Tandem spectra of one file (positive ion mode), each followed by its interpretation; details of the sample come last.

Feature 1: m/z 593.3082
533.286:999[C31H42NaO6+ (loss of C2H4O2)] 461.259:641 533.305:554 593.308:494[precursor] 505.251:179 460.251:154 533.331:150 479.237:127[C27H36NaO6+ (loss of C6H10O2)] 521.282:122[C30H42NaO6+ (loss of C3H4O2)] 519.273:120 461.299:119[C29H42NaO3+ (loss of C4H4O5)] 447.239:115 459.241:107[C26H35O7+ (loss of C7H11NaO)] 460.272:101 505.263:100[C31H37O6+ (loss of C2H9NaO2)] 398.209:100 459.282:100 447.877:84 487.269:74 488.059:73 489.254:70 533.936:61
ID: Tentative composition C33H46NaO8+. A better scan would help confirm this. RT 1235 s.

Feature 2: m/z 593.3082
533.286:999[C31H42NaO6+ (loss of C2H4O2)] 593.307:659[precursor] 533.304:340 460.252:255 505.257:169 461.260:144 564.271:126 533.330:87 519.271:86 534.293:84 478.259:82 446.237:76 489.220:64 459.257:58[C30H35O4+ (loss of C3H11NaO4)] 461.299:57[C29H42NaO3+ (loss of C4H4O5)] 564.290:57 519.255:57 474.271:53 460.268:51 431.212:50 559.264:46 459.240:45[C26H35O7+ (loss of C7H11NaO)]
ID: Tentative composition C33H46NaO8+. A better scan would help confirm this. RT 1231 s.

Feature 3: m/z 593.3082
533.286:999[C31H42NaO6+ (loss of C2H4O2)] 593.309:339[precursor] 461.263:232[C28H38NaO4+ (loss of C5H8O4)] 460.260:118 533.332:98 445.280:66 533.347:65 565.314:63[C32H46NaO7+ (loss of CO)] 489.311:57 459.266:56 549.886:50 473.259:50 551.277:46 133.114:43
ID: Tentative composition C33H46NaO8+. RT 1236 s.

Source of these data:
Species: Euphorbia pithyusa ssp. cupanii
Mass spectrometer: 6520 Quadrupole Time-of-Flight LC/MS
Preparation in this study: Extract of aerial parts and chromatographic fractions analysed by untargeted LC-MS/MS on an Agilent 6520 Q-TOF.
Material: aerial parts
Title: Euphorbia pithyusa ssp. cupanii (plant) extract and fractions
